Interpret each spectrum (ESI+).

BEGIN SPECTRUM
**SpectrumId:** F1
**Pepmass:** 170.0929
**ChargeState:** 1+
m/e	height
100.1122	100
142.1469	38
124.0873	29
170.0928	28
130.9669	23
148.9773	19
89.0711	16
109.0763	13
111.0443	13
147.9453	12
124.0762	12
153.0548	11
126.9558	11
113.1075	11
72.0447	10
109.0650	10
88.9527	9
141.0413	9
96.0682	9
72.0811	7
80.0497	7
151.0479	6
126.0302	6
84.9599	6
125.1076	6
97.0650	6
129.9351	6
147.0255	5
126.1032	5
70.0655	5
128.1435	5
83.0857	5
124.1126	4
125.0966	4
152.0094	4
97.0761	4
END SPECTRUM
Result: Composition C7H12N3O2+; not identified further. Much of the strong signal is not assigned to this ion. RT 27 s.

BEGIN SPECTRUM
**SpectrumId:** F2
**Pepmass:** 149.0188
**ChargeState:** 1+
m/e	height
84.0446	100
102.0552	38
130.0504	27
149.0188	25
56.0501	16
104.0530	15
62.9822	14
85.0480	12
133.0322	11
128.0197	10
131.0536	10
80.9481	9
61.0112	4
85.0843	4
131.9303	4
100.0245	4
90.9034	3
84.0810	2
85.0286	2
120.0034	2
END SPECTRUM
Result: No annotation. RT 24 s.

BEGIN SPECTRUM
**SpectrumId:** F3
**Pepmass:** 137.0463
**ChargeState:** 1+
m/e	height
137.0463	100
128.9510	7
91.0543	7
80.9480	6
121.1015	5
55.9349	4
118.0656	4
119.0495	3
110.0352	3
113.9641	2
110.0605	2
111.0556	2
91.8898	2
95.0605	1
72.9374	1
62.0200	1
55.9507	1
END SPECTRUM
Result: Composition C5H5N4O+; not identified further. A better scan would help confirm this. RT 29 s.

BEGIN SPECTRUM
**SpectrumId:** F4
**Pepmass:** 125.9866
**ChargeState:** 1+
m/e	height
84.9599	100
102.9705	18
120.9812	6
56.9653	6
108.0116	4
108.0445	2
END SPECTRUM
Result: Likely calcium adduct ion: CaC3H4NO2+. Confidence 0.65. RT 21 s.

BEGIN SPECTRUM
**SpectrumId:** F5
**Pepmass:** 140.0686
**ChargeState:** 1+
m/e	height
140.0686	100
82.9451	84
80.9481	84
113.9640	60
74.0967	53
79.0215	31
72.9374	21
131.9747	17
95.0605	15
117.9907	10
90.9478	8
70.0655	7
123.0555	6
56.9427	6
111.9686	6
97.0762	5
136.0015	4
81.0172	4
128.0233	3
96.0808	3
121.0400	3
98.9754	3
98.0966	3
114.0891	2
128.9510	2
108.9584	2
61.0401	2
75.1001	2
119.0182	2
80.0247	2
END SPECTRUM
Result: Likely inorganic or metal-containing ion. A better scan would help confirm this. Confidence 0.78. RT 18 s.

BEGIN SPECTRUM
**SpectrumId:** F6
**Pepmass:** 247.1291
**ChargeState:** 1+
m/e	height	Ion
72.0811	100	C4H10N+ valine immonium
118.0865	77	C5H12NO2+
84.0446	39	C4H6NO+
184.0974	21	C9H14NO3+ (CH5NO2 lost)
130.0503	20	C5H8NO3+
247.1291	17	precursor
230.1024	15	C10H16NO5+ (NH3 lost)
119.0899	5
156.1021	5	C8H14NO2+ (C2H5NO3 lost)
80.9481	4
73.0845	3
231.1060	3
224.9274	2
55.0548	2
END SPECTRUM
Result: Likely gamma-glutamylvaline, CC(C)C(NC(=O)CCC(N)C(=O)O)C(=O)O (C10H18N2O5, [M+H]+). Confidence 0.70. RT 29 s.
Structure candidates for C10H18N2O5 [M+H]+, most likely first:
  gamma-glutamylvaline, CC(C)C(NC(=O)CCC(N)C(=O)O)C(=O)O: 70%
  2-amino-5-[[(1S)-1-carboxybutyl]amino]-5-oxopentanoic acid, CCCC(NC(=O)CCC(N)C(=O)O)C(=O)O: 4%
  not listed: 26%

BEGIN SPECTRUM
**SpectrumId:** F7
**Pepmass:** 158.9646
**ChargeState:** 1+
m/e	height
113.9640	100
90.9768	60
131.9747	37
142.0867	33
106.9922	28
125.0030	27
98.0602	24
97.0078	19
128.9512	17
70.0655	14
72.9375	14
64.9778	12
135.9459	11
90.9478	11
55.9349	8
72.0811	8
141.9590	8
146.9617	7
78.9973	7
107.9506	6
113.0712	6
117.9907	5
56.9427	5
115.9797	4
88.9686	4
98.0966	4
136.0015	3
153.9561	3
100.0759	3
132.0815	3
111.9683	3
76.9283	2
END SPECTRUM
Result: Likely inorganic or metal-containing ion. Confidence 0.80. RT 23 s.

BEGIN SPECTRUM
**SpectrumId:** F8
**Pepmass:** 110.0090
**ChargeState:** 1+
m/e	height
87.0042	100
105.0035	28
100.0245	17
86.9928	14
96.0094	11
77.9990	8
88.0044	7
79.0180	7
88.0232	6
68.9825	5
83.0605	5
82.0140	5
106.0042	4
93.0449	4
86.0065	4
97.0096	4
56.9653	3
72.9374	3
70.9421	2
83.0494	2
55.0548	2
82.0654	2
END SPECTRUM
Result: Likely magnesium adduct ion: MgC3H4NO2+. Confidence 0.94. RT 26 s.

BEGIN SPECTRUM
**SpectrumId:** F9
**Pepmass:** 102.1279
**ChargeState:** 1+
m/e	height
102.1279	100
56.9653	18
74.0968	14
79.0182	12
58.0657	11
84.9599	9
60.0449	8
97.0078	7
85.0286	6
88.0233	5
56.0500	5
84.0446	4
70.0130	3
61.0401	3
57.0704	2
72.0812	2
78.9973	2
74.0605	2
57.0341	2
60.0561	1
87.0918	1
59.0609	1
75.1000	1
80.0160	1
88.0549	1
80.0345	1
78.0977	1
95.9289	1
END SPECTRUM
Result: C6H16N+; most likely C6H15N as [M+H]+. No structure assigned. RT 27 s.

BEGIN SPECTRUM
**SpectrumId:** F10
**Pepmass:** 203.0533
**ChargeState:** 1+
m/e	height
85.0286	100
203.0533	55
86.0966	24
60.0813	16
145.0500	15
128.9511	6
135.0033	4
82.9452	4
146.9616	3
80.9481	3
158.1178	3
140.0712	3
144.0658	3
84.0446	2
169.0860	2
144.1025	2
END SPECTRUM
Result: By mass alone: 85.0286 C4H5O2+. Often a marker: 85.0286 (the acylcarnitine marker); isomers are possible. RT 27 s.

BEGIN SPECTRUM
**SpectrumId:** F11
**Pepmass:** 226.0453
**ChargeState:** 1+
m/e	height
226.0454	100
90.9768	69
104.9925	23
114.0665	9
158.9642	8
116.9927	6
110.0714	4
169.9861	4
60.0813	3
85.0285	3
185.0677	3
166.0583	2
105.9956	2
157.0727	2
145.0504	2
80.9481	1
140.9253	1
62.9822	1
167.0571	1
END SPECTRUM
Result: Likely inorganic or metal-containing ion. Confidence 0.80. RT 22 s.

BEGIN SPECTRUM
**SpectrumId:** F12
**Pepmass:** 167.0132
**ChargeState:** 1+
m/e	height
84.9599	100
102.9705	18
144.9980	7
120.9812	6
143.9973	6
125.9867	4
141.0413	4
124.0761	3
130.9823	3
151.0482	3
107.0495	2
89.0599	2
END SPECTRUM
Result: Likely inorganic or metal-containing ion. Confidence 0.80. RT 26 s.

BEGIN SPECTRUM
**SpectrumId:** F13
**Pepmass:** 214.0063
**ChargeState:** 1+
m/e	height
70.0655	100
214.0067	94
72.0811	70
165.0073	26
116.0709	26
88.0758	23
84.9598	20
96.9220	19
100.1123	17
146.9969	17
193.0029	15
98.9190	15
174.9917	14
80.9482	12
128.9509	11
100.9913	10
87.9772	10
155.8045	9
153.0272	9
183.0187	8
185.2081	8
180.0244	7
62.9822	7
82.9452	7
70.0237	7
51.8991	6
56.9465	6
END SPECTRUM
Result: Likely inorganic or metal-containing ion. A better scan would help confirm this. Confidence 0.78. RT 19 s.

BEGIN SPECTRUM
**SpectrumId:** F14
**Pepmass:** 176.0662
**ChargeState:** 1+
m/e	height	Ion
176.0662	100	precursor
70.0655	27	C4H8N+
60.0561	19
116.0709	18
130.0979	7
158.0926	6
80.0497	5
159.0766	5
72.0811	4	C4H10N+
98.0602	3
113.0712	3
71.0688	2
115.0869	2
112.0871	2
160.0756	2
157.1086	1
130.1231	1
117.0740	1
129.1025	1
118.0866	1
146.0605	1
62.9822	1
159.0958	1
END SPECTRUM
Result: Ion formula probably C5H10N3O4+. A better scan would help confirm this. Confidence 0.56. RT 22 s.
Structure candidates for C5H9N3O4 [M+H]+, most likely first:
  Guanidinosuccinate, N=C(N)NC(CC(=O)O)C(=O)O: 37%
  not listed: 63%

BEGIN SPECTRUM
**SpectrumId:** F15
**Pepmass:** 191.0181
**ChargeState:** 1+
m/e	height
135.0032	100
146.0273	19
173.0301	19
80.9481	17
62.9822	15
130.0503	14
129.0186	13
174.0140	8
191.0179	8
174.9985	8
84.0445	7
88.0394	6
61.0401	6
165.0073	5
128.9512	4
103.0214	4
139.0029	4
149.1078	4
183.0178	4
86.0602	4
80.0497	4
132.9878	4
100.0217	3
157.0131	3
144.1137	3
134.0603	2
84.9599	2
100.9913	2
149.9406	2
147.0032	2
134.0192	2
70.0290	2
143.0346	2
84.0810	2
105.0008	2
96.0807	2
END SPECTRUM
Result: Composition C5H4N4NaO3+; not identified further. This ion alone may not settle the call. RT 20 s.

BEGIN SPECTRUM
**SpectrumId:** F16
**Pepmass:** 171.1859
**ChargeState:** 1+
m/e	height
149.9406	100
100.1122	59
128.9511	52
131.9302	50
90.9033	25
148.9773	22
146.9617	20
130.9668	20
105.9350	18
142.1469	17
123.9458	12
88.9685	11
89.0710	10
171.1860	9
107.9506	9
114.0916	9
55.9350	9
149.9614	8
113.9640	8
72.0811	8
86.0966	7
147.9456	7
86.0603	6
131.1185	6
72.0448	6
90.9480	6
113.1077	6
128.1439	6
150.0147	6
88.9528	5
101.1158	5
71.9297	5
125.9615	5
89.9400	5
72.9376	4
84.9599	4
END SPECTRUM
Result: C10H23N2+; most likely C10H22N2 as [M+H]+. No structure assigned. Much of the strong signal is not assigned to this ion. RT 28 s.
